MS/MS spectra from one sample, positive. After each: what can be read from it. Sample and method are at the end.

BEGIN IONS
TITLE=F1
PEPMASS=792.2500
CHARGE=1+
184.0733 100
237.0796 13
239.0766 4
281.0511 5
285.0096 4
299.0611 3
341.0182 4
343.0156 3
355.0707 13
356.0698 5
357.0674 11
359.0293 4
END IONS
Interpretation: Reads as siloxane background ion. A better scan would help confirm this. Eluted at 1019 s.

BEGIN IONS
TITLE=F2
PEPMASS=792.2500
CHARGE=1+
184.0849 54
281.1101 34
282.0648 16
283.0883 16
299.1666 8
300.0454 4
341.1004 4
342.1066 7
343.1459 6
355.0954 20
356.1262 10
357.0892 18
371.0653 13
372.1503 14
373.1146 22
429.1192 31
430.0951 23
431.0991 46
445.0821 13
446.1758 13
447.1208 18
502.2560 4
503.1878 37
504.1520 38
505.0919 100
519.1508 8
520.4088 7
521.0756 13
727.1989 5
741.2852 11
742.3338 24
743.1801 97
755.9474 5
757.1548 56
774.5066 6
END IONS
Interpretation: Reads as siloxane background ion. A better scan would help confirm this. Eluted at 1019 s.

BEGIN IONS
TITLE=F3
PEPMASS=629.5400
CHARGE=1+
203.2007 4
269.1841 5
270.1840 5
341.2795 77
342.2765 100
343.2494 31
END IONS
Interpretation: Best ion formula, uncertain: C41H71O4+. What was isolated is the M+2 isotope of that ion. Eluted at 1024 s.

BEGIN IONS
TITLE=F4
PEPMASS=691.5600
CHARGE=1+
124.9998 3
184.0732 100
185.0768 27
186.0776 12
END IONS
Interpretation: Reads as inorganic or metal-containing ion. A better scan would help confirm this. Eluted at 1026 s.

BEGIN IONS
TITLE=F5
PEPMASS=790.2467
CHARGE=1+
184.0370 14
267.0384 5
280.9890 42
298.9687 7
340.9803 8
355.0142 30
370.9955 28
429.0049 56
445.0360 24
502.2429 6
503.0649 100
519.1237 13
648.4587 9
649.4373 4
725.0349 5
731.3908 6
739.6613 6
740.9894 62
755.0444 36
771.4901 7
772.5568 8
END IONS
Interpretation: Reads as siloxane background ion. A better scan would help confirm this. Eluted at 1028 s.

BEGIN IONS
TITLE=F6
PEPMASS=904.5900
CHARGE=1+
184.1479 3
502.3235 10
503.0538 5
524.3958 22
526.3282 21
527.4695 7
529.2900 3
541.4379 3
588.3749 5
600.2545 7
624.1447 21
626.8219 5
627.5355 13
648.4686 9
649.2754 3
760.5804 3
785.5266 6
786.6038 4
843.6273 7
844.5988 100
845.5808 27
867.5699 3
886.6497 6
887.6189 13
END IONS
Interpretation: Best ion formula, uncertain: C47H87NO13P+. Eluted at 1030 s.

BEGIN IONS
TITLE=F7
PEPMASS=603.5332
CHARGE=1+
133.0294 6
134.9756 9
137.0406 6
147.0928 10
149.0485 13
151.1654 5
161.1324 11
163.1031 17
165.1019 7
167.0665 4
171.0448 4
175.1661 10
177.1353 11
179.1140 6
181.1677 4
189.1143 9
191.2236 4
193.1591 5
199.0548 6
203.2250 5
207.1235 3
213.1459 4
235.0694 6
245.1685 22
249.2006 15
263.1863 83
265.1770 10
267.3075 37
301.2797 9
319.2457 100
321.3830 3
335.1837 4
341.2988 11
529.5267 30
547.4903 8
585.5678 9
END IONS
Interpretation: Best ion formula, uncertain: C39H71O4+. A better scan would help confirm this. Much of the strong signal is not assigned to this ion. Eluted at 1045 s.

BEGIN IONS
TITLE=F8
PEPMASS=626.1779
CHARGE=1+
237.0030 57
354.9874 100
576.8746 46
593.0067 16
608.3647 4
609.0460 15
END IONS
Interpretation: Reads as siloxane background ion. A better scan would help confirm this. Eluted at 1048 s.

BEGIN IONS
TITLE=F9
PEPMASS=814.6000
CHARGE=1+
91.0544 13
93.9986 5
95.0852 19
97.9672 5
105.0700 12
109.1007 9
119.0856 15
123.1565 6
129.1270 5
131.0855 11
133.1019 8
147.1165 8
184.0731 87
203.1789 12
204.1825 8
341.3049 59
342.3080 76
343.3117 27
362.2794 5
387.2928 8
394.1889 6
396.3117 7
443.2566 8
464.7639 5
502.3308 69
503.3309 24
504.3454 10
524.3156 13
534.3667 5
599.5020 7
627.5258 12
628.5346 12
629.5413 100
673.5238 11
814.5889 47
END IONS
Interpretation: By mass alone: 147.1165 C11H15+, 131.0855 C10H11+, 129.1270 C8H17O+, 119.0856 C9H11+, 109.1007 C8H13+, 105.0700 C8H9+, 95.0852 C7H11+, 91.0544 C7H7+. No confident formula. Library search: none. Eluted at 1048 s.

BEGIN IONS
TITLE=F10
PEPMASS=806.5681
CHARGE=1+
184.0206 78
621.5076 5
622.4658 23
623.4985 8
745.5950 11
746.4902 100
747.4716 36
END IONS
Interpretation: Best ion formula, uncertain: C46H81NO8P+. A better scan would help confirm this. Eluted at 1062 s.

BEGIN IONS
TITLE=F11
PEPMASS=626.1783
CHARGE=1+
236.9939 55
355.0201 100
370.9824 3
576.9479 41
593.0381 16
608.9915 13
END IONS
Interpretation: Reads as siloxane background ion. A better scan would help confirm this. Eluted at 1062 s.

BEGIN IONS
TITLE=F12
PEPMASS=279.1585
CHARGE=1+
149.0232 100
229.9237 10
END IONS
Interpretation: Likely formula C16H22O4 ([M+H]+, ion C16H23O4+). Eluted at 1065 s.
Chance of each structure for C16H22O4 [M+H]+: 0.30 Dibutyl phthalate, CCCCOC(=O)c1ccccc1C(=O)OCCCC | 0.08 Diisobutyl phthalate, CC(C)COC(=O)c1ccccc1C(=O)OCC(C)C | 0.05 MEHP, CCCCC(CC)COC(=O)c1ccccc1C(=O)O | 0.05 Octyl hydrogen phthalate, CCCCCCCCOC(=O)c1ccccc1C(=O)O | 0.52 none of these
Peak formulas, by exact mass: m/z 149.0232 C8H5O3+

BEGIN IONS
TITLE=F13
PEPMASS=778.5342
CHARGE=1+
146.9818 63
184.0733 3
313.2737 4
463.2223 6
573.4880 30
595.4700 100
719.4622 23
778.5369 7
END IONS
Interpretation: Best ion formula, uncertain: C42H78NNaO8P+. Class: Glycerophospholipids. Eluted at 1067 s.
Peak formulas, by exact mass: m/z 778.5369 precursor | m/z 719.4622 C39H69NaO8P+ loss of C3H9N | m/z 573.4880 C37H65O4+ | m/z 463.2223 C23H37NaO6P+ | m/z 146.9818 C2H5NaO4P+

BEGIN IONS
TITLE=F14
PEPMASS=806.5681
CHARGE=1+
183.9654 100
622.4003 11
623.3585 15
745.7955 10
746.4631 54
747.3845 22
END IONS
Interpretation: Best ion formula, uncertain: C46H81NO8P+. Eluted at 1072 s.

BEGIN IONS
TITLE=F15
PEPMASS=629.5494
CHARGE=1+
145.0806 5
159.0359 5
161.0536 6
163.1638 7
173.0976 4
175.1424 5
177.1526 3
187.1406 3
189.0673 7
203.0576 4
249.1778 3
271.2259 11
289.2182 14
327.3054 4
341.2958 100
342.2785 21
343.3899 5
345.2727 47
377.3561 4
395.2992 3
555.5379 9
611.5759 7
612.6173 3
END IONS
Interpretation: Best ion formula, uncertain: C41H73O4+. Much of the strong signal is not assigned to this ion. Eluted at 1079 s.

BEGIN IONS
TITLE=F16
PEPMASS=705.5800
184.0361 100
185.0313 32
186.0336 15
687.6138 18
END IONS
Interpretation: Best ion formula, uncertain: C40H82O7P+. A better scan would help confirm this. Eluted at 1088 s.

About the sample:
Species: Homo sapiens
Instrument: LTQ Velos ETD
Sample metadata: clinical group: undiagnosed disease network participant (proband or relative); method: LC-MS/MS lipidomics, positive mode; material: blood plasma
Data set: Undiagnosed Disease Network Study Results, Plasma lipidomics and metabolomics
